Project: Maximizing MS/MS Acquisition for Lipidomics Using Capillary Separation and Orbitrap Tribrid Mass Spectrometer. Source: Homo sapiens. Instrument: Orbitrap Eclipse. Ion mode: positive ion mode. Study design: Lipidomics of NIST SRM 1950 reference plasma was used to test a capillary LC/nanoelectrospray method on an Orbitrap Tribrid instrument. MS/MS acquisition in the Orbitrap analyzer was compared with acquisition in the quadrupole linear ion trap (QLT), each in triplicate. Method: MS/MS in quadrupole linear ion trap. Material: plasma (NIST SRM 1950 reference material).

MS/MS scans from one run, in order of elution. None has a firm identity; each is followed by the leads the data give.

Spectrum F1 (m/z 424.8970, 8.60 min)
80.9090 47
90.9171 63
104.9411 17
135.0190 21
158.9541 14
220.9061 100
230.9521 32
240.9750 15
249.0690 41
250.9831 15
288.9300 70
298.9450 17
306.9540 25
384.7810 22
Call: Reads as inorganic or metal-containing ion.

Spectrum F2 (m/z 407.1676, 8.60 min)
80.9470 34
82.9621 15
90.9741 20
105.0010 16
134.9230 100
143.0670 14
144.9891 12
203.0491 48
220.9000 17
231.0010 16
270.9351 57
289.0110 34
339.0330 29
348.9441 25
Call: Best ion formula, uncertain: C19H28NaO8+. Some main peaks are unassigned, so the spectrum may be mixed.

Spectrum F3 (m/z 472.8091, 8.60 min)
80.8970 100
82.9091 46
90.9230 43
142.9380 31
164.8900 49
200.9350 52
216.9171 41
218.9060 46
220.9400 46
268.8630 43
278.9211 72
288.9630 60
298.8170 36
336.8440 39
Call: Reads as inorganic or metal-containing ion.

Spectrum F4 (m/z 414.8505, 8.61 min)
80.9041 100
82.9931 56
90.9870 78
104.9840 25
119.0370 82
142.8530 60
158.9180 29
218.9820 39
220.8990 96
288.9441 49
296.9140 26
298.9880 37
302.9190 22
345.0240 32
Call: Reads as inorganic or metal-containing ion.

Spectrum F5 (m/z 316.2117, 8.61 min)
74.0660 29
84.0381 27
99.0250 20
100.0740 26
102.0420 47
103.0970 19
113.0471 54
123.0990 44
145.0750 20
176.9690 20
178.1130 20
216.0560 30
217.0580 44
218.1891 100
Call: Best ion formula, uncertain: C16H30NO5+. Some main peaks are unassigned, so the spectrum may be mixed.

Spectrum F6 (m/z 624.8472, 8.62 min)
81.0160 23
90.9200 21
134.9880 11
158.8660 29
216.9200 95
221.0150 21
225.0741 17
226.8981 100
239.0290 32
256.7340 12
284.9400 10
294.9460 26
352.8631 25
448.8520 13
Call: Reads as inorganic or metal-containing ion. This scan alone may not settle the call.

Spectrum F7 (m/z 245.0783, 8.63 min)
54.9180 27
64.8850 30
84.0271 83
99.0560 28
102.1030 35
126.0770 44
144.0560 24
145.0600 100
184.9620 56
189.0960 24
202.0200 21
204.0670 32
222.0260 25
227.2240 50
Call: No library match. Formula: undetermined.

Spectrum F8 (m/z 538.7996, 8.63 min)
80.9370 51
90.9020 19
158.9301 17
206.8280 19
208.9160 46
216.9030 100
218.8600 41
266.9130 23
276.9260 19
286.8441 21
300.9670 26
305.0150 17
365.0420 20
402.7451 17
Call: Reads as inorganic or metal-containing ion.

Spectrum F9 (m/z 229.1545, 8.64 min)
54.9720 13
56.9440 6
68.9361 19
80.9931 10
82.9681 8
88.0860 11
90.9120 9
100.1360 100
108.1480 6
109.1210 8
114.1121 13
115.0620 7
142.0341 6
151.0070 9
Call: Best ion formula, uncertain: C11H21N2O3+. This scan alone may not settle the call. Some main peaks are unassigned, so the spectrum may be mixed.

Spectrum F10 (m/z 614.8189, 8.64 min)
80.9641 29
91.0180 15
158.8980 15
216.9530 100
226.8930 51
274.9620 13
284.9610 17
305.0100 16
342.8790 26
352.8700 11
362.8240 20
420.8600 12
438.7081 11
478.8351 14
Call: Reads as inorganic or metal-containing ion.

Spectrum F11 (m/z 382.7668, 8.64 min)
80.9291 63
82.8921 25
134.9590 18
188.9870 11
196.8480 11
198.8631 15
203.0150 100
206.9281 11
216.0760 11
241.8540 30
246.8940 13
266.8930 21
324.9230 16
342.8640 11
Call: Reads as inorganic or metal-containing ion.

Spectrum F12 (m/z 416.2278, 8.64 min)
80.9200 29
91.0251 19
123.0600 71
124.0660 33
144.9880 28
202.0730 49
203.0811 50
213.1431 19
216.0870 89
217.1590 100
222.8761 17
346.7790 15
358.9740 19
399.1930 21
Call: Best ion formula, uncertain: C20H34NO8+. Some main peaks are unassigned, so the spectrum may be mixed.

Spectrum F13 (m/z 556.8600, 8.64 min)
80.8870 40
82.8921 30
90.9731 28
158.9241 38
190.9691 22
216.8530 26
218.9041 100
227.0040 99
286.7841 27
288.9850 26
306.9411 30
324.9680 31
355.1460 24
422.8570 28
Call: Reads as inorganic or metal-containing ion.

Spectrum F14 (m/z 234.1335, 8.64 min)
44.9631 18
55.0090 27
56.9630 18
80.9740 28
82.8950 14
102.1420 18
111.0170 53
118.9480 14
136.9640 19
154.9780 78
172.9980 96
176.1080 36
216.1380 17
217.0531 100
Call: Best ion formula, uncertain: C10H20NO5+. This scan alone may not settle the call. Some main peaks are unassigned, so the spectrum may be mixed.

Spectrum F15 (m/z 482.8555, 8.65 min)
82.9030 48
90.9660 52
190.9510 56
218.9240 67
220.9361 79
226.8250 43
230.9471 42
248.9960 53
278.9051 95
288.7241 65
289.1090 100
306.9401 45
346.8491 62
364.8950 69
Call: Reads as inorganic or metal-containing ion.

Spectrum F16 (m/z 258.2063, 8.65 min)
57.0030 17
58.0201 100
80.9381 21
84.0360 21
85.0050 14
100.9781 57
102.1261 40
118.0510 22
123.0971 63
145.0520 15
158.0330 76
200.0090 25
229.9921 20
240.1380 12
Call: Best ion formula, uncertain: C14H28NO3+. Some main peaks are unassigned, so the spectrum may be mixed.

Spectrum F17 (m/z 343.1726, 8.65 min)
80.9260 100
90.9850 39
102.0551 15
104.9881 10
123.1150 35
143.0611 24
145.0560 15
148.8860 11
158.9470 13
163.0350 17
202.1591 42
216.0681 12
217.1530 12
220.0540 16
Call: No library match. Formula: undetermined.

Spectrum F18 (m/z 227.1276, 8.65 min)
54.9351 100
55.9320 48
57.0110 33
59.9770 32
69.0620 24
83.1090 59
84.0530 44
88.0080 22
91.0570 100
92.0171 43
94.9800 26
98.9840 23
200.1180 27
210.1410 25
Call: Composition C12H19O4+; not identified further. This scan alone may not settle the call. Some main peaks are unassigned, so the spectrum may be mixed.

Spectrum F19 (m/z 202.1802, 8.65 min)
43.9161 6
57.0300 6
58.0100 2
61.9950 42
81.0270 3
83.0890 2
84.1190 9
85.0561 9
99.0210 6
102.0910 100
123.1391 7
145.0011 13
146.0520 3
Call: Likely formula C11H23NO2 ([M+H]+, ion C11H24NO2+).
Possible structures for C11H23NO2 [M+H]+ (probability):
- 42% 4-Hydroxy-1-(2-hydroxyethyl)-2,2,6,6-tetramethylpiperidine, CC1(C)CC(O)CC(C)(C)N1CCO
- 58% other
Peak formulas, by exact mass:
- 102.0910 C5H12NO+

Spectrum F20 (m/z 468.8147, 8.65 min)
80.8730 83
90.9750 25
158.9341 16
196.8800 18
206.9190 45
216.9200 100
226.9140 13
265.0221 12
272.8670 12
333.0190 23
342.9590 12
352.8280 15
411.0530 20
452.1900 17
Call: Reads as inorganic or metal-containing ion.

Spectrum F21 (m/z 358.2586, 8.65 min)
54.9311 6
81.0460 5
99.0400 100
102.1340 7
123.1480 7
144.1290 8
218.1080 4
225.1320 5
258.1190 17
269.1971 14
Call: Best ion formula, uncertain: C19H36NO5+. This scan alone may not settle the call. Some main peaks are unassigned, so the spectrum may be mixed.

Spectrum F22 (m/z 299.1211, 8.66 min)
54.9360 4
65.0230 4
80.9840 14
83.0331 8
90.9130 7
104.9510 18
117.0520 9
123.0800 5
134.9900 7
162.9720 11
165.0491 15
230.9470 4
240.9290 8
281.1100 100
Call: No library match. Ranked ion formulas (unconfirmed): C17H19N2OS+, score 0.48. Losses from the precursor: H2O to 281.1100.

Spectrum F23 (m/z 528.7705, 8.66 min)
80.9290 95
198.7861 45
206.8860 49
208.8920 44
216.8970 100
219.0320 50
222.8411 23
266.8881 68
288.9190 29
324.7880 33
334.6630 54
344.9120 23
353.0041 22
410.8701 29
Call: Reads as inorganic or metal-containing ion.

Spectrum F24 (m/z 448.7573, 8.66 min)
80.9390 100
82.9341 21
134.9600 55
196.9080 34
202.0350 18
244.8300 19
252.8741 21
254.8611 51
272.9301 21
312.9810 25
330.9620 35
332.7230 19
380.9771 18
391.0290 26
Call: Reads as inorganic or metal-containing ion.

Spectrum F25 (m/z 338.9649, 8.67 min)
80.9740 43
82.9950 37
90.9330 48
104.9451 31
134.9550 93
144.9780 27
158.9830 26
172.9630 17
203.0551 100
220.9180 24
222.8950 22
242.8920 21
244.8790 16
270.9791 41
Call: Reads as inorganic or metal-containing ion.

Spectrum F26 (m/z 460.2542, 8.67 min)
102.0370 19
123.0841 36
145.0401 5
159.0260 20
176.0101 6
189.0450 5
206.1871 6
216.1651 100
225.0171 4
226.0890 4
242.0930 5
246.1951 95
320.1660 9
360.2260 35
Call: Best ion formula, uncertain: C22H38NO9+. This scan alone may not settle the call. Some main peaks are unassigned, so the spectrum may be mixed.

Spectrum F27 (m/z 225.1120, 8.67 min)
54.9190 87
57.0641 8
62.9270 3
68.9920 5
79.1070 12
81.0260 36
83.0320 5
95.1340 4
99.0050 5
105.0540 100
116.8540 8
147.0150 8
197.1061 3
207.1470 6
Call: Best ion formula, uncertain: C12H17O4+.

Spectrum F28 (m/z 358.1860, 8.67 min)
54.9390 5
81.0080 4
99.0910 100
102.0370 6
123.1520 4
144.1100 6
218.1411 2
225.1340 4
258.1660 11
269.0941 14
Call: Composition C17H28NO7+; not identified further. This scan alone may not settle the call. Some main peaks are unassigned, so the spectrum may be mixed.

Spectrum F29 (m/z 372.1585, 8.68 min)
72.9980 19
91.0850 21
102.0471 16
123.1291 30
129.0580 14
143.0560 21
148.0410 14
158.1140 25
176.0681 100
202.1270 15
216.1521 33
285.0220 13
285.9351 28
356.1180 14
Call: Composition C19H23ClN5O+; not identified further. This scan alone may not settle the call.
